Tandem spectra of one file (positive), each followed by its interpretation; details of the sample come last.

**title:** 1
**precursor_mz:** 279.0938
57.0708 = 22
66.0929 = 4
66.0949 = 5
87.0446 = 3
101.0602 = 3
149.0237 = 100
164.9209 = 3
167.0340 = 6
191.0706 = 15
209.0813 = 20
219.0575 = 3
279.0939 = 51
Composition C18H16OP+; not identified further. This scan alone may not settle the call. Much of the strong signal is not assigned to this ion. The spectrum may be mixed. Retention time: 1.1 min. Energy setting: 27.5.

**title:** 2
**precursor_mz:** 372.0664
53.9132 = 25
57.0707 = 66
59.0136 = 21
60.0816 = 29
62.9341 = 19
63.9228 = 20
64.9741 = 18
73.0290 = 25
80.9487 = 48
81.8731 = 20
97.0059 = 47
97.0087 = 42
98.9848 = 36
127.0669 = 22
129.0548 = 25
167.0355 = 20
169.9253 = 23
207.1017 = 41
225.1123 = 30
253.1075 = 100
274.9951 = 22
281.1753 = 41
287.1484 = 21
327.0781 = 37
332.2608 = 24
Small ions: 129.0548 C6H9O3+, 73.0290 C3H5O2+, 60.0816 C3H10N+, 59.0136 C2H3O2+, 57.0707 C4H9+. Formula: undetermined. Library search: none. The spectrum may be mixed. Retention time: 1.2 min. Energy setting: 27.5.

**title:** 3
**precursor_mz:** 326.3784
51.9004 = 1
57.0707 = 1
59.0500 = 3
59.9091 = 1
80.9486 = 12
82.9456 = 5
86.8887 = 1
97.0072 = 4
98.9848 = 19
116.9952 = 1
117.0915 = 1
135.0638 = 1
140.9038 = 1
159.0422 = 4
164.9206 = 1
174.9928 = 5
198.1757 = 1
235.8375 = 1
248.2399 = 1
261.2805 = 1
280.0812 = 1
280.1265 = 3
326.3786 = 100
Small ions: 117.0915 C6H13O2+, 59.0500 C3H7O+, 57.0707 C4H9+. Formula: undetermined. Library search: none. The spectrum may be mixed. Retention time: 1.2 min. Energy setting: 27.5.

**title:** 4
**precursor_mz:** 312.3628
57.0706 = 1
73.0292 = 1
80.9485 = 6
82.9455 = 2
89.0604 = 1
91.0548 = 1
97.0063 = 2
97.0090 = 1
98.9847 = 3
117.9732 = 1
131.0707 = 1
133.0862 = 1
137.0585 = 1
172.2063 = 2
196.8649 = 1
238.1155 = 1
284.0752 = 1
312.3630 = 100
Small ions: 172.2063 C11H26N+, 91.0548 C7H7+, 89.0604 C4H9O2+, 73.0292 C3H5O2+, 57.0706 C4H9+. Formula: undetermined. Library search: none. Retention time: 1.2 min. Energy setting: 27.5.

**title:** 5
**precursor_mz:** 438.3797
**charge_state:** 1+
50.9392 = 7
57.0707 = 9 <C4H9+>
64.0372 = 8
65.9292 = 48
65.9312 = 53
79.9493 = 8
80.9487 = 49
82.9456 = 17
85.9629 = 8
89.0604 = 100
95.0126 = 7 <C5H3O2+>
97.0075 = 34
133.0862 = 73
138.9064 = 10
149.1174 = 9 <C7H17O3+>
177.1125 = 14
196.8656 = 14
239.1493 = 68 <C10H23O6+>
328.8552 = 8
391.4433 = 8
C23H52NO6+; most likely C23H48O6 as [M+NH4]+. No structure assigned. Likely class: Organooxygen compounds. This scan alone may not settle the call. Confidence 0.88. Retention time: 1.2 min. Energy setting: 27.5.
Ranked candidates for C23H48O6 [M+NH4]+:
  2-[2-[2-[2-(2-tridecoxyethoxy)ethoxy]ethoxy]ethoxy]ethanol, CCCCCCCCCCCCCOCCOCCOCCOCCOCCO 25%
  CCCCCCCCCCCC(C)OCCOCCOCCOCCOCCO (in silico) 4%
  not listed 71%

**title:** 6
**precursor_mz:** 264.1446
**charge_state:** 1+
54.0781 = 2
57.0707 = 5 <C4H9+>
59.0499 = 3
70.0659 = 6 <C4H8N+>
70.0919 = 2
71.0863 = 5 <C5H11+>
80.9485 = 9
88.0762 = 3
89.0602 = 6 <C4H9O2+>
97.0066 = 5
101.0604 = 5 <C5H9O2+>
107.0708 = 14 <C4H11O3+>
111.1182 = 3
114.0554 = 66 <C5H8NO2+>
115.0758 = 3
128.0710 = 4
132.0659 = 60 <C5H10NO3+>
160.0972 = 100 <C7H14NO3+>
164.9208 = 11
172.0153 = 3
172.0605 = 9
208.1528 = 3
218.1028 = 5 <C9H16NO5+ loss of C2H6O>
Tentative composition C11H22NO6+. Confidence 0.86. Retention time: 1.1 min. Energy setting: 27.5.

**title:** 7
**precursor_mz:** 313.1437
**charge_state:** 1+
57.0707 = 4
59.0500 = 5 <C3H7O+>
80.9486 = 17
82.9456 = 5
91.0549 = 100 <C7H7+>
97.0077 = 4
149.0236 = 31 <C8H5O3+>
159.0206 = 9
191.0706 = 7 <C11H11O3+>
209.0813 = 4 <C11H13O4+>
215.0836 = 6
[M+H]+ of C19H20O4; probably Benzyl butyl phthalate, CCCCOC(=O)c1ccccc1C(=O)OCc1ccccc1 or a near isomer. Likely class: Benzene and substituted derivatives. Confidence 0.82. Retention time: 1.2 min. Energy setting: 27.5.
Ranked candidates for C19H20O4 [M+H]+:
  Benzyl butyl phthalate, CCCCOC(=O)c1ccccc1C(=O)OCc1ccccc1 82%
  not listed 18%

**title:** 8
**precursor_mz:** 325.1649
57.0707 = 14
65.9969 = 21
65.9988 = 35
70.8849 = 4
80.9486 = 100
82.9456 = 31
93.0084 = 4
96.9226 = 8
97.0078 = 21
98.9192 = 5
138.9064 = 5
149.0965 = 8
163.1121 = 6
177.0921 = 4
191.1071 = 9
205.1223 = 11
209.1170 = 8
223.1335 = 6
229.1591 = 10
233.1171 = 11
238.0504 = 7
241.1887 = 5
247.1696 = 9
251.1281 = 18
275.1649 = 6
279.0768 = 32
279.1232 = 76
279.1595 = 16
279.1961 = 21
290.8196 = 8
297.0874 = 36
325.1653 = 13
Neutral losses: C2H6O to 279.1232. Small ions: 163.1121 C11H15O+, 149.0965 C10H13O+, 57.0707 C4H9+. Formula: undetermined. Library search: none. The spectrum may be mixed. Retention time: 1.2 min. Energy setting: 27.5.

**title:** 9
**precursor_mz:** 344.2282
75.0327 = 8
80.9485 = 9
89.0604 = 100 <C4H9O2+>
96.8652 = 9
97.0077 = 16
98.0656 = 8
107.0709 = 10 <C4H11O3+>
118.8394 = 7
131.0704 = 8 <C6H11O3+>
133.0862 = 91 <C6H13O3+>
142.8656 = 8
149.1176 = 10 <C7H17O3+>
164.9211 = 11
174.9518 = 7
177.1126 = 20 <C8H17O4+>
185.8967 = 8
189.0921 = 8 <C12H13O2+>
235.1336 = 11
237.1490 = 10
263.1286 = 12
266.2105 = 8
327.0784 = 39
327.2015 = 18 <C14H31O8+ loss of NH3>
[M+NH4]+ of C14H30O8, probably heptaethylene glycol, OCCOCCOCCOCCOCCOCCOCCO. Confidence 0.71. The spectrum may be mixed. Retention time: 1.1 min. Energy setting: 27.5.
Ranked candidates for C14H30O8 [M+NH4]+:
  heptaethylene glycol, OCCOCCOCCOCCOCCOCCOCCO 71%
  not listed 29%

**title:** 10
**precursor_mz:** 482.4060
65.9388 = 61
65.9408 = 50
80.9487 = 37
89.0604 = 98
97.0065 = 34
97.0092 = 13
107.0710 = 12 <C4H11O3+>
131.1552 = 8
133.0863 = 100
149.1178 = 9 <C7H17O3+>
177.1125 = 18
213.0005 = 9
240.8798 = 9
283.1756 = 32 <C12H27O7+>
306.8517 = 36
307.1716 = 10
320.8027 = 12
328.3411 = 9
C25H56NO7+; most likely C25H52O7 as [M+NH4]+. No structure assigned. This scan alone may not settle the call. Confidence 0.88. Retention time: 1.2 min. Energy setting: 27.5.
Ranked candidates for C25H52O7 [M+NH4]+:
  CCCCCCCCCCCCCOCCOCCOCCOCCOCCOCCO 27%
  CCCCCCCCCCCC(C)OCCOCCOCCOCCOCCOCCO (in silico) 3%
  not listed 70%

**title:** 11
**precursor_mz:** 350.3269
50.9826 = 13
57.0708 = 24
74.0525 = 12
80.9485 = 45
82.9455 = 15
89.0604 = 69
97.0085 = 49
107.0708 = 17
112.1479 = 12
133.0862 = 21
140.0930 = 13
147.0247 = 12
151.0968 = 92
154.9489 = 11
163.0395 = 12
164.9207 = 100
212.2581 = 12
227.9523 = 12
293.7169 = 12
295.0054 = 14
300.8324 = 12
Tentative composition C19H44NO4+. This scan alone may not settle the call. Much of the strong signal is not assigned to this ion. Retention time: 1.2 min. Energy setting: 27.5.

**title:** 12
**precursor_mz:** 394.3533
67.0475 = 10
80.9486 = 69
82.9457 = 23
89.0603 = 65
97.0056 = 20
97.0085 = 25
107.0708 = 14 <C4H11O3+>
133.0862 = 72
149.1177 = 12 <C7H17O3+>
161.9552 = 10
164.9207 = 12
177.1128 = 19
195.1232 = 100 <C8H19O5+>
204.0589 = 11
302.7742 = 10
336.0980 = 10
C21H48NO5+; most likely C21H44O5 as [M+NH4]+. No structure assigned. Likely class: Organooxygen compounds. Confidence 0.90. Retention time: 1.2 min. Energy setting: 27.5.
Ranked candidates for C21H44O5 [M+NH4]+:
  2-[2-[2-(2-tridecoxyethoxy)ethoxy]ethoxy]ethanol, CCCCCCCCCCCCCOCCOCCOCCOCCO 23%
  CCCCCCCCCCCC(C)OCCOCCOCCOCCO (in silico) 4%
  not listed 73%

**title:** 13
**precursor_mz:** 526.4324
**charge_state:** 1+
57.9017 = 10
80.9486 = 13
82.9456 = 13
89.0605 = 100
97.0079 = 31
133.0864 = 74
164.9211 = 29
177.1129 = 28
222.8798 = 23
224.8764 = 12
327.2024 = 15 <C14H31O8+>
352.8793 = 11
C27H60NO8+; most likely C27H56O8 as [M+NH4]+. No structure assigned. This scan alone may not settle the call. Confidence 0.80. Retention time: 1.2 min. Energy setting: 27.5.
Ranked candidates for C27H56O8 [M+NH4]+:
  CCCCCCCCCCCCCOCCOCCOCCOCCOCCOCCOCCO 32%
  CC(C)CCCCCCCCCCOCCOCCOCCOCCOCCOCCOCCO 5%
  not listed 63%

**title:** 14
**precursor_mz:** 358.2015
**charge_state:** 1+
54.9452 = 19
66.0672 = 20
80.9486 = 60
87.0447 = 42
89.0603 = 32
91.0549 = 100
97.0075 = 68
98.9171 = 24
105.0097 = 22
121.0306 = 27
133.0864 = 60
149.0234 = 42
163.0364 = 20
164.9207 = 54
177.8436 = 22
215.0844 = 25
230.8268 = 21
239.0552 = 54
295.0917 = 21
Tentative composition C21H28NO4+. Much of the strong signal is not assigned to this ion. Retention time: 1.1 min. Energy setting: 27.5.

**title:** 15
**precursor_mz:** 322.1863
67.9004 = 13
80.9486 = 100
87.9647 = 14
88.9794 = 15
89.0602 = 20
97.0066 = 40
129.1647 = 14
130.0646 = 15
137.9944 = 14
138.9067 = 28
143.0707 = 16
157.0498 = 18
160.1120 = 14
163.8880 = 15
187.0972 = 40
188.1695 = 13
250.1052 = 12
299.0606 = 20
Small ions: 143.0707 C7H11O3+, 129.1647 C9H21+, 89.0602 C4H9O2+. Formula: undetermined. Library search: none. The spectrum may be mixed. Retention time: 1.1 min. Energy setting: 27.5.

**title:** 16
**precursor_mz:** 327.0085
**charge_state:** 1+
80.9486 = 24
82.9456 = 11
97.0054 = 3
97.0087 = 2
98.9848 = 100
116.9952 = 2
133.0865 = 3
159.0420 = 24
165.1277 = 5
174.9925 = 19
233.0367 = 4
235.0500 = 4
Tentative composition C9H19Cl3O4P+. The spectrum may be mixed. Retention time: 1.2 min. Energy setting: 27.5.

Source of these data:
Organism: Homo sapiens
Acquired on: Thermo Q Exactive Orbitrap
Study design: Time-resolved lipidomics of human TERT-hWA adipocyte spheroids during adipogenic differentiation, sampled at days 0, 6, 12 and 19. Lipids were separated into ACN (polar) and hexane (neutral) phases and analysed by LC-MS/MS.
Sample metadata: material: Adipocyte spheroids; time: day 19; method: hexane phase; reversed phase C18; positive mode; strain: TERT-hWA; extract: hexane phase; treatment: adipogenic differentiation cocktail
Title: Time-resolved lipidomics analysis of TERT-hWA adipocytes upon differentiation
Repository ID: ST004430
